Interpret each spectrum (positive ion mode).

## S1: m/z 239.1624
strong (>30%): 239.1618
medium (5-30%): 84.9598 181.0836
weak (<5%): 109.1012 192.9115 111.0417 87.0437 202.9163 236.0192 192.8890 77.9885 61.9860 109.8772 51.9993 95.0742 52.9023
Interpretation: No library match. Formula: undetermined. Low-mass fragments fit 109.1012 C8H13+, 87.0437 C4H7O2+. RT = 5.3 min

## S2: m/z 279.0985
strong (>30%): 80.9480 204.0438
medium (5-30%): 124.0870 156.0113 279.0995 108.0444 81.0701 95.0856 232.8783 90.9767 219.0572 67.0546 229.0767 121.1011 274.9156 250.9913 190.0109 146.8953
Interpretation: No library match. Formula: undetermined. Low-mass fragments fit 121.1011 C9H13+, 95.0856 C7H11+, 81.0701 C6H9+, 67.0546 C5H7+. RT = 5.6 min

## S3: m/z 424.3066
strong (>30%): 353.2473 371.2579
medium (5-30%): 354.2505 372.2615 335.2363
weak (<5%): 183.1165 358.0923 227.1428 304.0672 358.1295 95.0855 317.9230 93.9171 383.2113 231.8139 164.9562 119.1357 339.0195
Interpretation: Assigned ions: 371.2579 C24H35O3+, 353.2473 C24H33O2+. [M+NH4]+ of C24H38O5; best candidate, uncertain: 7-Ketodeoxycholic acid, CC(CCC(=O)O)C1CCC2C3C(=O)CC4CC(O)CCC4(C)C3CC(O)C12C. Estimated probability 0.54. RT = 4.8 min.
Structure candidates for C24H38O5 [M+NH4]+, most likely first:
  7-Ketodeoxycholic acid, CC(CCC(=O)O)C1CCC2C3C(=O)CC4CC(O)CCC4(C)C3CC(O)C12C (54%)
  CC(CCC(=O)O)C1CCC2C3C(O)CC4CC(O)CCC4(C)C3C(=O)CC12C (4%)
  other (42%)

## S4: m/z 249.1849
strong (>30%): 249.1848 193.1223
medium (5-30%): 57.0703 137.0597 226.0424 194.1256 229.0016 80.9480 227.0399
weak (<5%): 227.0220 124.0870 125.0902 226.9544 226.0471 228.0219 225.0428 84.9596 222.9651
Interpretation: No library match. Candidate ion formulas, none certain: C16H25O2+ 0.13. Losses from the precursor: C4H8 to 193.1223. Low-mass fragments fit 57.0703 C4H9+. RT = 6.4 min

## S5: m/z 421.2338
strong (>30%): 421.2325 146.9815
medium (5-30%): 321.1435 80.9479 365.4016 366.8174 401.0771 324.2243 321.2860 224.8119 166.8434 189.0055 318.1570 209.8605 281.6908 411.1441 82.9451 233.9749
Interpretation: Fragments: 321.1435 C12H27NaO6P+, 146.9815 C2H5NaO4P+. [M+Na]+ of C18H39O7P; best candidate, uncertain: Tri(butoxyethyl)phosphate, CCCCOCCOP(=O)(OCCOCCCC)OCCOCCCC. RT = 6.9 min

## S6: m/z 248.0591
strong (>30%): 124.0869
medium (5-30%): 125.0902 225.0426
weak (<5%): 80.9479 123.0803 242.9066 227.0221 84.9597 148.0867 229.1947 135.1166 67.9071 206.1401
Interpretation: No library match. Candidate ion formulas, none certain: C12H11ClN3O+ 0.15. RT = 6.8 min

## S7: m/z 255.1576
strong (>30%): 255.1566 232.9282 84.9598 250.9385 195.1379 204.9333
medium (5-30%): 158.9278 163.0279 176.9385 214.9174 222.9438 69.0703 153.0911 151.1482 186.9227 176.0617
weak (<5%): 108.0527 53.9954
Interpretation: Reads as inorganic or metal-containing ion. Estimated probability 0.80. RT = 5.4 min

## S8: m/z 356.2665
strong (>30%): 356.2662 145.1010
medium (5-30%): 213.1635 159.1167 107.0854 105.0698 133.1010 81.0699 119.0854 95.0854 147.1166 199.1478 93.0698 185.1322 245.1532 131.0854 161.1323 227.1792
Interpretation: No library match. Formula: undetermined. Low-mass fragments fit 159.1167 C12H15+, 145.1010 C11H13+, 133.1010 C10H13+, 119.0854 C9H11+, 107.0854 C8H11+, 105.0698 C8H9+, 95.0854 C7H11+, 81.0699 C6H9+. RT = 4.9 min

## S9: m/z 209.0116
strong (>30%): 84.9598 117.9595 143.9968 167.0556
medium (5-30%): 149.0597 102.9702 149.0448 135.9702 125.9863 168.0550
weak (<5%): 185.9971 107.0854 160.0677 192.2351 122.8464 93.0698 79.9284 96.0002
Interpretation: Reads as inorganic or metal-containing ion. Estimated probability 0.80. RT = 6.8 min

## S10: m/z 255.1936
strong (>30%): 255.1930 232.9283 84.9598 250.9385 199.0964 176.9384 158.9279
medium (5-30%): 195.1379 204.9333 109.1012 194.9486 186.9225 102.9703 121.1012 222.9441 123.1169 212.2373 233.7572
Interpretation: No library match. Formula: undetermined. Low-mass fragments fit 123.1169 C9H15+, 121.1012 C9H13+, 109.1012 C8H13+. RT = 5.9 min

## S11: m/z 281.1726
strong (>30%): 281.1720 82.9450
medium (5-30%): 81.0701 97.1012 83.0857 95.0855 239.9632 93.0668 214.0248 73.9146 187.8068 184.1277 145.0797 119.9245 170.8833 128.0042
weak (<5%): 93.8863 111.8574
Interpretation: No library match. Formula: undetermined. Low-mass fragments fit 97.1012 C7H13+, 95.0855 C7H11+, 83.0857 C6H11+, 81.0701 C6H9+. RT = 6.6 min

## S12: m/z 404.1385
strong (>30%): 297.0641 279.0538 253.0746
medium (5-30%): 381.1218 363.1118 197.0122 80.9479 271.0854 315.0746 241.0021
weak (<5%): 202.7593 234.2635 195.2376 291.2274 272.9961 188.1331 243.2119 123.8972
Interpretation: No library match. Formula: undetermined. RT = 6.8 min

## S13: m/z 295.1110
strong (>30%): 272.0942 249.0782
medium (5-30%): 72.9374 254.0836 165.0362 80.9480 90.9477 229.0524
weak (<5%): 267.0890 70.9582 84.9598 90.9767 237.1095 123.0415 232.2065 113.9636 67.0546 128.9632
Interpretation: Probably not a sample metabolite as such: iron adduct ion, FeC13H23N2O2+. Estimated probability 0.70. RT = 5.4 min

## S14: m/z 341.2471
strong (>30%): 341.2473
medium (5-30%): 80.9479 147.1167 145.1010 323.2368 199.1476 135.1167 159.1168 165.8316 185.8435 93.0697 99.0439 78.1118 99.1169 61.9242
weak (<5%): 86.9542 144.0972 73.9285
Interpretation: Peaks explained: 323.2368 C23H31O+, 199.1476 C15H19+, 147.1167 C11H15+, 145.1010 C11H13+. Ion formula probably C23H33O2+. RT = 4.8 min

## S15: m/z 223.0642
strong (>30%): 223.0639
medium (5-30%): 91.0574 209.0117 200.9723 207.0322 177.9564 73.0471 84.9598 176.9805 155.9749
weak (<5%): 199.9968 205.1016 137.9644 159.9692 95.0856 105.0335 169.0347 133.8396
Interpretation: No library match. Formula: undetermined. Low-mass fragments fit 95.0856 C7H11+. RT = 5.9 min

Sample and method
Instrument: Q Exactive
Study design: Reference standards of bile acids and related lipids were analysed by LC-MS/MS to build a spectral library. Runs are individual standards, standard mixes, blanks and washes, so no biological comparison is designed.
Material: cholic acid conjugated with Phe
Method: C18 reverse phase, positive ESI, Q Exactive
Run type: standard
Title: ONR Primary Bile acids
Accession: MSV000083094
